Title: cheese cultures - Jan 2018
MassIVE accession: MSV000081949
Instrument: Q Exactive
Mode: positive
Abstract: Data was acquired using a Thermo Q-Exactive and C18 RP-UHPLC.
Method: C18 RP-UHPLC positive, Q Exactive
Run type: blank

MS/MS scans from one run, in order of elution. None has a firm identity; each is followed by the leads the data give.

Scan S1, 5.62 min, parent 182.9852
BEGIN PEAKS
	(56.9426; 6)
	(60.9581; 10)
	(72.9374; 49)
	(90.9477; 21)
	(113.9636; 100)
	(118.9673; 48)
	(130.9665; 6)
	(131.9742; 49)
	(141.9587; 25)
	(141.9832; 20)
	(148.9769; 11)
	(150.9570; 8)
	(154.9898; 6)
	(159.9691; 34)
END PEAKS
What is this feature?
Likely inorganic or metal-containing ion. Estimated probability 0.80.

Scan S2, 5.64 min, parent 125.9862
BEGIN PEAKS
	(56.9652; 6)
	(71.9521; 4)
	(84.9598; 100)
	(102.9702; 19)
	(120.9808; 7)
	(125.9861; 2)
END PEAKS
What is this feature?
Reads as calcium adduct ion (CaC3H4NO2+). Estimated probability 0.65.

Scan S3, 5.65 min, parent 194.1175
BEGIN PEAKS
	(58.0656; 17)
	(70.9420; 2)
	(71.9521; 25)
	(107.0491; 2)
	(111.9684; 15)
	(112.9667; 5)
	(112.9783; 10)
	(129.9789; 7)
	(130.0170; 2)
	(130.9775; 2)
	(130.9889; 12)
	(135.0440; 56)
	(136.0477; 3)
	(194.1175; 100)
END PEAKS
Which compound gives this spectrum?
Neutral losses: C3H9N to 135.0440. Peaks explained: 135.0440 C8H7O2+, 107.0491 C7H7O+, 58.0656 C3H8N+. Ion C11H16NO2+, likely [M]+ of C11H16NO2; structure open. Estimated probability 0.81.
Chance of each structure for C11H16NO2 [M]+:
  (4-carboxyphenyl)methyl-trimethylazanium, C[N+](C)(C)Cc1ccc(C(=O)O)cc1: 0.48
  (3-carboxyphenyl)methyl-trimethylazanium, C[N+](C)(C)Cc1cccc(C(=O)O)c1: 0.03
  something else: 0.49

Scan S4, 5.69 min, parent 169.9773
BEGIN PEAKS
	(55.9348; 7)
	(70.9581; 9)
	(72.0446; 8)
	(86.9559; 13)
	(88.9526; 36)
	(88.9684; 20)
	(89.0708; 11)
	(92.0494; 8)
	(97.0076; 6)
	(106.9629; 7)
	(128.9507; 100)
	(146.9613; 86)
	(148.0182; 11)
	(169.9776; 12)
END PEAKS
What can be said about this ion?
Likely inorganic or metal-containing ion. Estimated probability 0.80.

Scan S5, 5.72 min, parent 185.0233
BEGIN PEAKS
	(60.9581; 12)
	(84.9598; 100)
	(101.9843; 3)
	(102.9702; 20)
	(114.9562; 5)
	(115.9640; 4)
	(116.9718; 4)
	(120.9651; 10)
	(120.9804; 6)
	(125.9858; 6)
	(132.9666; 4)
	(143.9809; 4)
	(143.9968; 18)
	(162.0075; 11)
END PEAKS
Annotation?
Reads as calcium adduct ion (CaC5H9N2O3+). Estimated probability 0.93.

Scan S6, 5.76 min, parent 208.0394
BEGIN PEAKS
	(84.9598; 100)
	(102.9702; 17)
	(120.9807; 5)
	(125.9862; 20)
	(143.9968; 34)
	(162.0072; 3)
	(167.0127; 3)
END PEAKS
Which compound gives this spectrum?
Reads as calcium adduct ion (CaC7H10N3O2+). Estimated probability 0.80.

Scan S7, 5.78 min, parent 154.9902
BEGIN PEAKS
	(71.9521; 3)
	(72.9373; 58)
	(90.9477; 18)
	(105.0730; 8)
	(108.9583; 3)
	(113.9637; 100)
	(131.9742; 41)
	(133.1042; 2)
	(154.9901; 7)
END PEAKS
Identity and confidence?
Likely inorganic or metal-containing ion. Estimated probability 0.80.

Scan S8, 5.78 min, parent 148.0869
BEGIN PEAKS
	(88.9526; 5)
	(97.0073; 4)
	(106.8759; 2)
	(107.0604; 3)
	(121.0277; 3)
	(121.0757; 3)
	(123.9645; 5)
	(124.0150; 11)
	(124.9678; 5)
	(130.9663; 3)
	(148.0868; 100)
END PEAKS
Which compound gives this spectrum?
Neutral losses: HCN to 121.0757. Ion formula probably C8H10N3+. This ion alone may not settle the call.

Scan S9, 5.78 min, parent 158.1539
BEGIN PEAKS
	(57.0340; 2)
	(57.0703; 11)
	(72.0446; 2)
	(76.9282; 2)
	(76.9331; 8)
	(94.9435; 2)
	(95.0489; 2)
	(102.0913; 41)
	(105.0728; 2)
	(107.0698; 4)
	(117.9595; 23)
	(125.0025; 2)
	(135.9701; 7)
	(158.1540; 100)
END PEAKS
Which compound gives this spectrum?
Neutral losses: C4H8 to 102.0913. Ion formula probably C9H20NO+. Estimated probability 0.58.

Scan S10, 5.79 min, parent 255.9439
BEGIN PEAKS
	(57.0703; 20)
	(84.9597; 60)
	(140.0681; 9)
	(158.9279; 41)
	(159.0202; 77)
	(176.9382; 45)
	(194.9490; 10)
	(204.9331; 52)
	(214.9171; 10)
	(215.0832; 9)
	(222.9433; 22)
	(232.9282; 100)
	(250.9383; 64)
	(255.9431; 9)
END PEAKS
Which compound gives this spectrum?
Likely inorganic or metal-containing ion. Estimated probability 0.80.

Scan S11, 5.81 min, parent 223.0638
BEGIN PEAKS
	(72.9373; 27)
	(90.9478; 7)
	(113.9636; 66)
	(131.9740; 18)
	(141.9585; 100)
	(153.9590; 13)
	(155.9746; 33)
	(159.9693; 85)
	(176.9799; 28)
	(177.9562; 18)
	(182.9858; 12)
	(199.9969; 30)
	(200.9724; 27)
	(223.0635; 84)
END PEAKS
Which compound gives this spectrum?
Likely inorganic or metal-containing ion. Estimated probability 0.80.

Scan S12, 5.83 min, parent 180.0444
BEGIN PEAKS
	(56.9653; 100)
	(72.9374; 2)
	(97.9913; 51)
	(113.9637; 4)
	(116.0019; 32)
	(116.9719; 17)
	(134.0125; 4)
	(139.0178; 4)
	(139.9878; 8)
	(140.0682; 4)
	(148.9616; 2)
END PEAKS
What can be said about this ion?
Reads as calcium adduct ion (CaC6H10N3O+). Estimated probability 0.94.

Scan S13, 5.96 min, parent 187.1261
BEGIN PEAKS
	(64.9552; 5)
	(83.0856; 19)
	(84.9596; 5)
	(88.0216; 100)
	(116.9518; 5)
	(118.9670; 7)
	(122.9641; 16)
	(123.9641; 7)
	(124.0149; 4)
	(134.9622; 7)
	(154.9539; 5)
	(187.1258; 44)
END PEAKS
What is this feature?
Ion C9H19N2S+, likely [M+H]+ of C9H18N2S; structure open. This scan alone may not settle the call. Estimated probability 0.78.
Chance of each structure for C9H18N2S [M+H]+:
  3-cyclohexyl-1,1-dimethylthiourea, CN(C)C(=S)NC1CCCCC1: 0.44
  something else: 0.56

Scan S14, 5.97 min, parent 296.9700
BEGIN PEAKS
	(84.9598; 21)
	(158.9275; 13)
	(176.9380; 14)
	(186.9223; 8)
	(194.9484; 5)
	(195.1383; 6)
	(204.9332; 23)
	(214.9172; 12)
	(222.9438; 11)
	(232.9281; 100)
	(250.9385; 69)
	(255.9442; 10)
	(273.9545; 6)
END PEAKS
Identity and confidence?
Likely inorganic or metal-containing ion. Estimated probability 0.80.

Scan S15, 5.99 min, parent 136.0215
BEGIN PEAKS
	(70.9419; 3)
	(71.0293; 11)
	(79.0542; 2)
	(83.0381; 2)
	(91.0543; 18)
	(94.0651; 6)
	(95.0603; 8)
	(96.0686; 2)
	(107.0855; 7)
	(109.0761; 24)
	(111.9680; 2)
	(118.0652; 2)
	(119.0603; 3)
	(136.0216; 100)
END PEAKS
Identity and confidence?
Ion formula probably C7H6NS+. This spectrum alone may not be enough to confirm it.

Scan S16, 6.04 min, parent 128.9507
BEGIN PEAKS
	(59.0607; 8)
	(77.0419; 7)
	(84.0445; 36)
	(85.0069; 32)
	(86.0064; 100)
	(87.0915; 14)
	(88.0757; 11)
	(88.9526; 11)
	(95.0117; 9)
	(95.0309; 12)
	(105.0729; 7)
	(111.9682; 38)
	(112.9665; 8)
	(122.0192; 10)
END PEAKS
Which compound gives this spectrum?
Ion formula probably C2H3Cl2O2+. This spectrum alone may not be enough to confirm it. Some main peaks are unassigned, so the spectrum may be mixed.

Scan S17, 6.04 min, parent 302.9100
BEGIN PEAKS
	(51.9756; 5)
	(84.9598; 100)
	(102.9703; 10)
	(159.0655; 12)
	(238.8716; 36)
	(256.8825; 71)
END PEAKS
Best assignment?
Likely inorganic or metal-containing ion. This scan alone may not settle the call. Estimated probability 0.73.

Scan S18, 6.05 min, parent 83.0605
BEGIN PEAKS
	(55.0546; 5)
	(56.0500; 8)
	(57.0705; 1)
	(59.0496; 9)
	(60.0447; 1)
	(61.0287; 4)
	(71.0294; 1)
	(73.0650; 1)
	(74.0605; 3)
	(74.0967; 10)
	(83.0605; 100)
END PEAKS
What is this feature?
Neutral losses: HCN to 56.0500. Ion formula probably C4H7N2+.

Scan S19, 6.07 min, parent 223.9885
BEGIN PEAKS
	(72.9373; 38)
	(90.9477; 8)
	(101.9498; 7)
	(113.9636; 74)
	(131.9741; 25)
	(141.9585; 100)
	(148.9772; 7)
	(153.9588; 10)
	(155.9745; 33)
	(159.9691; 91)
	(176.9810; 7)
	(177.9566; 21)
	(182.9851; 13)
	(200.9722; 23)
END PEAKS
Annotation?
Likely inorganic or metal-containing ion. Estimated probability 0.80.

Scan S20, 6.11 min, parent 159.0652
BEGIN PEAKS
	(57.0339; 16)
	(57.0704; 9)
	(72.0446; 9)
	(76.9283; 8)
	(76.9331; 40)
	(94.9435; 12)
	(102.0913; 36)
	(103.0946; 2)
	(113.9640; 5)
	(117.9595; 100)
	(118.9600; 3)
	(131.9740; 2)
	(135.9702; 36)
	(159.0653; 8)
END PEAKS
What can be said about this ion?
Likely inorganic or metal-containing ion. This scan alone may not settle the call. Estimated probability 0.78.

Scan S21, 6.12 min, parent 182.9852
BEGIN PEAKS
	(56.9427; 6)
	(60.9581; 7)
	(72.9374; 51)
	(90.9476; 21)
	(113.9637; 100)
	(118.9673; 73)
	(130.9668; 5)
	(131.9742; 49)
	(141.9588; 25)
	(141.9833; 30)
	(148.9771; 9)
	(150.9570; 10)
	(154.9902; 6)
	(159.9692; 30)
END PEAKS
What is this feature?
Likely inorganic or metal-containing ion. Estimated probability 0.80.

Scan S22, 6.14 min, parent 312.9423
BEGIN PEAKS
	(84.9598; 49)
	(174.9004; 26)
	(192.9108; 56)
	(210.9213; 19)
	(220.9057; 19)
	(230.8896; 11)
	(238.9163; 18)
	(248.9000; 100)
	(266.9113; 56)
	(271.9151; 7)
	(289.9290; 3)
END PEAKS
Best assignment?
Likely inorganic or metal-containing ion. Estimated probability 0.80.

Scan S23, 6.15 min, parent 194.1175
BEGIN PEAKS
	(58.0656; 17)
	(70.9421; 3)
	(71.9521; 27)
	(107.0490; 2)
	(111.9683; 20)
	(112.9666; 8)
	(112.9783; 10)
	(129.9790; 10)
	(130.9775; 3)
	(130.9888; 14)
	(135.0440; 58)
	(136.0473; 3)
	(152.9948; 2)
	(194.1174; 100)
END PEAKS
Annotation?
Neutral losses: C3H9N to 135.0440. Fragments: 135.0440 C8H7O2+, 58.0656 C3H8N+. Ion C11H16NO2+, likely [M]+ of C11H16NO2; structure open.

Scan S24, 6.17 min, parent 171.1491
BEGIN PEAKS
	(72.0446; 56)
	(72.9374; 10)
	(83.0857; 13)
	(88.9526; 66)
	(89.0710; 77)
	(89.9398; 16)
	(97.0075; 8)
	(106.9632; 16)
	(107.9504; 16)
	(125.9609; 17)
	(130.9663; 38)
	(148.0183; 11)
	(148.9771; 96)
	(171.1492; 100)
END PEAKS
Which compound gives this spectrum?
The ion is C9H19N2O+. Some main peaks are unassigned, so the spectrum may be mixed.

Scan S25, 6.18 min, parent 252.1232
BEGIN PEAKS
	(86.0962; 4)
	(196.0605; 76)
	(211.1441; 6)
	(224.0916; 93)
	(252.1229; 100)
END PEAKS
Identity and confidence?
Neutral losses: C2H4 to 224.0916, C4H8 to 196.0605. Fragment formulas: 224.0916 C11H14NO4+, 196.0605 C9H10NO4+, 86.0962 C5H12N+. Ion C13H18NO4+, likely [M+H]+ of C13H17NO4; structure open. Likely class: Pyridines and derivatives. Estimated probability 0.85.
Chance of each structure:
  CCOC(=O)c1cc(C(=O)OCC)c(C)nc1C as [M+H]+: 0.48
  diethyl 1-ethylpyridin-1-ium-3,5-dicarboxylate, CCOC(=O)c1cc(C(=O)OCC)c[n+](CC)c1 as [M]+: 0.05
  something else: 0.47

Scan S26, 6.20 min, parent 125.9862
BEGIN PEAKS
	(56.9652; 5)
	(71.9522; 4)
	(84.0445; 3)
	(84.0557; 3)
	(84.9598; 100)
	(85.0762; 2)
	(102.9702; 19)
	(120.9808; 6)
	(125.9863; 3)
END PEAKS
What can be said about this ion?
Reads as calcium adduct ion (CaC3H4NO2+). Estimated probability 0.65.

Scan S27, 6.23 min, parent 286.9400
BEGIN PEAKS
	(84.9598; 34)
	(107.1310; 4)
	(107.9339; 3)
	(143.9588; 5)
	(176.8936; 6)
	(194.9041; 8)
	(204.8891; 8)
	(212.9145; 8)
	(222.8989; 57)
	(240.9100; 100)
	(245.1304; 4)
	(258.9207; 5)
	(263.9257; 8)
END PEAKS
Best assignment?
Likely inorganic or metal-containing ion. Estimated probability 0.80.

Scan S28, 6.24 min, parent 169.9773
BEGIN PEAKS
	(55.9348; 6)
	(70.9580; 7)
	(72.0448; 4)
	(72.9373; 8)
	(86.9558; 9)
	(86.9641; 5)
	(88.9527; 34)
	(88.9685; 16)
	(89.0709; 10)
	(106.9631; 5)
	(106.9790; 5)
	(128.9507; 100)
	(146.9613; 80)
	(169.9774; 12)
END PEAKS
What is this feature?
Likely inorganic or metal-containing ion. Estimated probability 0.80.

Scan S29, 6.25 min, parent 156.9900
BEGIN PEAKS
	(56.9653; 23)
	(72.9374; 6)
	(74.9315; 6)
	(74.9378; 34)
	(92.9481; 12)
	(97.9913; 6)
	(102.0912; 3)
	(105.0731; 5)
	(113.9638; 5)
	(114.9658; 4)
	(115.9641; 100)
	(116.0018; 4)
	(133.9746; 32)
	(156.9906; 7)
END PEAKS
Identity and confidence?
Likely inorganic or metal-containing ion. Estimated probability 0.80.
